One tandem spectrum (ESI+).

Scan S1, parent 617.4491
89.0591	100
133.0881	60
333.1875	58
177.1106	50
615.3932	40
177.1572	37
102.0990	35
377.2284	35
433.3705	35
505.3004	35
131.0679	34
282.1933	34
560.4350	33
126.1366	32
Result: By mass alone: 89.0591 C4H9O2+. Often a marker: 89.0591 (polyethylene glycol unit); isomers are possible. Formula: undetermined. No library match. tR 7.5 min.

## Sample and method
Sample origin: Homo sapiens
Mass spectrometer: maXis
Preparation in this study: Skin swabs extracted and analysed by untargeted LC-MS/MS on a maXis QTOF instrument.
Material: skin swab
Clinical group: psoriasis
Study: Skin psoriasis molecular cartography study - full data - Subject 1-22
